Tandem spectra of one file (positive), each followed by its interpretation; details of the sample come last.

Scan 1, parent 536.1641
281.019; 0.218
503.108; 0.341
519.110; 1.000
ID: Likely siloxane background ion. A better scan would help confirm this. (p = 0.93). Retention 2656 s.

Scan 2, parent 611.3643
443.177; 0.146 C28H28O3P+
499.240; 1.000 C32H36O3P+
555.302; 0.172 C36H44O3P+ (loss of C4H8)
ID: Best ion formula, uncertain: C40H52O3P+. Likely class: Benzene and substituted derivatives. (p = 0.66). Retention 2730 s.
Candidates for C40H51O3P [M+H]+, with the chance of each: CC(C)(C)c1ccc(OP(Oc2ccc(-c3ccccc3)cc2)Oc2ccc(C(C)(C)C)cc2C(C)(C)C)c(C(C)(C)C)c1 (in silico): 10%; not listed: 90%

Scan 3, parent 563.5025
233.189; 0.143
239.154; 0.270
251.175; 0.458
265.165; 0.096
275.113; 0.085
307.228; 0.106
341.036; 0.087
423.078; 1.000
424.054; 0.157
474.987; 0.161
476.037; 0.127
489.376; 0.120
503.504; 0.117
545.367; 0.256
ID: Composition C36H67O4+; not identified further. A better scan would help confirm this. Retention 2647 s.

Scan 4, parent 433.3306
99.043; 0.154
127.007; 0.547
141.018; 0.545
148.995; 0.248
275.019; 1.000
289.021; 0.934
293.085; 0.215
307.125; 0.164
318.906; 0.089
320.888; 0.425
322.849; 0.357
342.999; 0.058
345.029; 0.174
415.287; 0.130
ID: Best ion formula, uncertain: C27H45O4+. Some main peaks are unassigned, so the spectrum may be mixed. Retention 2591 s.

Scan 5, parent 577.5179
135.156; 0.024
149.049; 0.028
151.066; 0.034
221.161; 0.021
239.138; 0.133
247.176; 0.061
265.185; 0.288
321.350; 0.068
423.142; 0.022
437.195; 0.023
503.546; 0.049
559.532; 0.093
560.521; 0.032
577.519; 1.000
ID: Composition C37H69O4+; not identified further. A better scan would help confirm this. Retention 2735 s.

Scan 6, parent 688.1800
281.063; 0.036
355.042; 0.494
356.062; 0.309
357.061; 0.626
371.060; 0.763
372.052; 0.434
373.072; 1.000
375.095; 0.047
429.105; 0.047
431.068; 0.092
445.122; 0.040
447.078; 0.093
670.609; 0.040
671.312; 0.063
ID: Likely siloxane background ion. A better scan would help confirm this. (p = 0.93). Retention 2721 s.

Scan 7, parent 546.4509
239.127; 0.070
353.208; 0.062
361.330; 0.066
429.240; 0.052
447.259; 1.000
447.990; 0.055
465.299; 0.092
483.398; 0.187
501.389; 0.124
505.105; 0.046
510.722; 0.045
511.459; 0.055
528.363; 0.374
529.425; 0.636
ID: Best ion formula, uncertain: C34H60NO4+. Some main peaks are unassigned, so the spectrum may be mixed. Retention 2754 s.

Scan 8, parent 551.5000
95.086; 0.214 C7H11+
97.101; 0.077 C7H13+
109.101; 0.157 C8H13+
111.117; 0.027 C8H15+
123.117; 0.090 C9H15+
125.133; 0.025 C9H17+
137.132; 0.049 C10H17+
139.148; 0.007
151.148; 0.018 C11H19+
165.164; 0.016 C12H21+
221.226; 0.031 C16H29+
239.237; 0.193 C16H31O+
551.502; 1.000 precursor
ID: Composition C35H67O4+; not identified further. Likely class: Glycerolipids. (p = 1.00). Retention 2750 s.

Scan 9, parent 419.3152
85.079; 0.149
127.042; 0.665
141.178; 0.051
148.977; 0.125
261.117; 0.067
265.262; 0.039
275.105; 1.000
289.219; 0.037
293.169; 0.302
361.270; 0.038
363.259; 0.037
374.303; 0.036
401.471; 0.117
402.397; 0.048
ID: Composition C26H43O4+; not identified further. A better scan would help confirm this. Some main peaks are unassigned, so the spectrum may be mixed. Retention 2640 s.

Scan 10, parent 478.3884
95.086; 0.237 C7H11+
100.112; 0.461 C6H14N+
109.101; 0.265 C8H13+
127.110; 0.321
149.023; 1.000 C8H5O3+
154.158; 0.360 C10H20N+
160.040; 0.217 C9H6NO2+
184.073; 0.257 C9H12O4+•
272.134; 0.207
275.276; 0.227
297.343; 0.191
301.049; 0.183
311.380; 0.183
419.277; 0.310
ID: Best ion formula, uncertain: C29H52NO4+. (p = 0.77). Retention 2719 s.

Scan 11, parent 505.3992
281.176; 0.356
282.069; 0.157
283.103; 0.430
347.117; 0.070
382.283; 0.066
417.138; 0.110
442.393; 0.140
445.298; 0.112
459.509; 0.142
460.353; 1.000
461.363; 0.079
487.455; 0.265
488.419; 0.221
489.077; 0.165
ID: Best ion formula, uncertain: C30H53N2O4+. Retention 2603 s.

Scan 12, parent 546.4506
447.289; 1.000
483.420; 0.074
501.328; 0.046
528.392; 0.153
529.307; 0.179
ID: Best ion formula, uncertain: C34H60NO4+. A better scan would help confirm this. Some main peaks are unassigned, so the spectrum may be mixed. Retention 2621 s.

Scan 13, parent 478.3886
90.970; 0.157
95.086; 0.257 C7H11+
97.064; 0.306 C6H9O+
100.112; 0.314 C6H14N+
121.102; 0.167 C9H13+
149.024; 1.000 C8H5O3+
154.159; 0.678 C10H20N+
156.174; 0.878 C10H22N+
172.170; 0.419 C10H22NO+
250.228; 0.156
307.349; 0.152
359.102; 0.164
393.139; 0.179
453.162; 0.155
ID: Best ion formula, uncertain: C29H52NO4+. (p = 0.75). Retention 2654 s.

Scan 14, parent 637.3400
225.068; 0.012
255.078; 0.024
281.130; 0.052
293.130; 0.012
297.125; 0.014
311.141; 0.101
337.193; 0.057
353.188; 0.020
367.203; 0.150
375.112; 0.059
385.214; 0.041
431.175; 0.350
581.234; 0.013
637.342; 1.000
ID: Candidate ion formulas, none certain: C34H55O7P2+ (score 0.57, explains 97%). The first would be C34H54O7P2 as [M+H]+. Under C34H55O7P2+: fragment formulas: 431.175 C20H33O6P2+, 375.112 C16H25O6P2+, 367.203 C20H32O4P+, 353.188 C19H30O4P+, 337.193 C19H30O3P+, 311.141 C16H24O4P+, 281.130 C15H22O3P+, 255.078 C12H16O4P+. Retention 2678 s.

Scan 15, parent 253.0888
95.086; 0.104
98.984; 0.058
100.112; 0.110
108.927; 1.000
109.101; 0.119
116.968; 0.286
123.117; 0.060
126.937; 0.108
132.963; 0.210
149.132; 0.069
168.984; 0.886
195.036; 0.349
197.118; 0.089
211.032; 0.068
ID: By mass alone: 149.132 C11H17+, 123.117 C9H15+, 109.101 C8H13+, 95.086 C7H11+. Retention 2614 s.

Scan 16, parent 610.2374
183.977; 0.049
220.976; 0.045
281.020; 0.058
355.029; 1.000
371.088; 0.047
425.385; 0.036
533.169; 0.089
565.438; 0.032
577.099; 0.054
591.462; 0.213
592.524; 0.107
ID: Likely siloxane background ion. A better scan would help confirm this. (p = 0.93). Retention 2669 s.

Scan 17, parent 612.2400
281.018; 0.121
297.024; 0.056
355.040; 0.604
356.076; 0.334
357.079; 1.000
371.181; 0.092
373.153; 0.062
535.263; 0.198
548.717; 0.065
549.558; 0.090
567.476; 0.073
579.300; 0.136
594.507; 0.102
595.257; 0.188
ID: Likely siloxane background ion. A better scan would help confirm this. (p = 0.93). Retention 2673 s.

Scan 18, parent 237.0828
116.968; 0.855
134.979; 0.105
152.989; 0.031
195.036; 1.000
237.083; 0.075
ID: Likely calcium adduct ion: CaC8H21O3S+. (p = 0.93). Retention 2642 s.

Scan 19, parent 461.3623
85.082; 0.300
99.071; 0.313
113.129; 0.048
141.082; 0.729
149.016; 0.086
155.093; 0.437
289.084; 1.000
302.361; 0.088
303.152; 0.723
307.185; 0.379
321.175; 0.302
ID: Best ion formula, uncertain: C29H49O4+. This ion alone may not settle the call. Some main peaks are unassigned, so the spectrum may be mixed. Retention 2730 s.

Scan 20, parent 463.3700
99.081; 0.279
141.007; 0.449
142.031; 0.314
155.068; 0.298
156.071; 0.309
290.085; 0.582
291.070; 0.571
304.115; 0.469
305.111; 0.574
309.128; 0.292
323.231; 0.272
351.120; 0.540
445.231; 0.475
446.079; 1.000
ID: By mass alone: 99.081 C6H11O+. Retention 2713 s.

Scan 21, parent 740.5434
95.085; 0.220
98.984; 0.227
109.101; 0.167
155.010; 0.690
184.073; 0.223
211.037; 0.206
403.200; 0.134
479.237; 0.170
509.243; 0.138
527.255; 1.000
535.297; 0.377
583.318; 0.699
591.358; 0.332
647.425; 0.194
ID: By mass alone: 109.101 C8H13+, 95.085 C7H11+. Retention 2752 s.

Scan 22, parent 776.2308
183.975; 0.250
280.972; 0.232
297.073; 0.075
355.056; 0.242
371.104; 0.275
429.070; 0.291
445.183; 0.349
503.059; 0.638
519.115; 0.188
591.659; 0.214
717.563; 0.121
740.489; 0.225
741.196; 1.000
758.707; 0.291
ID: Likely siloxane background ion. A better scan would help confirm this. (p = 0.93). Retention 2671 s.

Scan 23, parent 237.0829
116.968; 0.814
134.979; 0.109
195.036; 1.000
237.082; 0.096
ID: Likely calcium adduct ion: CaC8H21O3S+. (p = 0.93). Retention 2707 s.

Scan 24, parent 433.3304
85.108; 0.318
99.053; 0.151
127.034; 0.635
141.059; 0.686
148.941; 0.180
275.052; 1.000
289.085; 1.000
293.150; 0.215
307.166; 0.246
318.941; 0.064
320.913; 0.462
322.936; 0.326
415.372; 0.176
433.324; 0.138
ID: Best ion formula, uncertain: C27H45O4+. A better scan would help confirm this. Some main peaks are unassigned, so the spectrum may be mixed. Retention 2718 s.

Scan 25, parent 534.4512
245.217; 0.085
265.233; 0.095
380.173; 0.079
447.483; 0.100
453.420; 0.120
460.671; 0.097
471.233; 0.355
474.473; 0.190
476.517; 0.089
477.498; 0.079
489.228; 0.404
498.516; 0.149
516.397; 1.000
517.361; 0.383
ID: Best ion formula, uncertain: C33H60NO4+. Some main peaks are unassigned, so the spectrum may be mixed. Retention 2714 s.

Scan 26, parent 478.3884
97.065; 0.377 C6H9O+
100.113; 0.180 C6H14N+
123.079; 0.219
149.023; 0.974 C8H5O3+
151.106; 0.177
154.159; 1.000 C10H20N+
155.143; 0.323 C10H19O+
156.174; 0.742 C10H22N+
172.169; 0.594 C10H22NO+
237.079; 0.675
282.934; 0.214
384.385; 0.258
452.195; 0.169
460.342; 0.935
ID: Best ion formula, uncertain: C29H52NO4+. A better scan would help confirm this. (p = 0.66). Retention 2591 s.

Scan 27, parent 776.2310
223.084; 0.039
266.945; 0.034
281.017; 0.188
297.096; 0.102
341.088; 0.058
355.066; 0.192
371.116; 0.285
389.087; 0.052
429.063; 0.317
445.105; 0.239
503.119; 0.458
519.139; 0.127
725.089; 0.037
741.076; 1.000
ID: Likely siloxane background ion. A better scan would help confirm this. (p = 0.93). Retention 2609 s.

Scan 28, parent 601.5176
93.070; 0.226 C7H9+
95.086; 0.652 C7H11+
97.101; 0.199 C7H13+
107.086; 0.206 C8H11+
109.101; 0.462 C8H13+
111.117; 0.101 C8H15+
121.101; 0.339 C9H13+
123.117; 0.289 C9H15+
135.117; 0.292 C10H15+
149.132; 0.160 C11H17+
163.148; 0.123 C12H19+
263.237; 0.137 C18H31O+
265.253; 0.152 C18H33O+
601.518; 1.000 precursor
ID: C39H69O4+; most likely C39H70O5 as [M+H-H2O]+. No structure assigned. (p = 0.83). Retention 2652 s.

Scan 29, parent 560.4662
429.119; 0.101
430.399; 0.072
439.364; 0.043
461.352; 1.000 C28H47NO4+•
472.309; 0.050
479.445; 0.121 C31H59O3+ (loss of C4H3NO)
497.458; 0.141
500.263; 0.060
502.541; 0.073
515.292; 0.209
541.911; 0.066
542.559; 0.217
543.486; 0.134
544.966; 0.038
ID: Best ion formula, uncertain: C35H62NO4+. (p = 0.52). Retention 2700 s.

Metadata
Organism or sample type: Mus musculus
MS platform: LTQ Orbitrap Velos
Study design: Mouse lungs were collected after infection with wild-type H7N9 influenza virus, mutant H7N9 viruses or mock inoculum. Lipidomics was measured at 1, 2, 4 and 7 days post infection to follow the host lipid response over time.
Time: 2 days
Material: lung
Method: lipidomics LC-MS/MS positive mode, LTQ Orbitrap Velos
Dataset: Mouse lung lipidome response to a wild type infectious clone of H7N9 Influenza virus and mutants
Tags: omics, lipidomics, H7N9
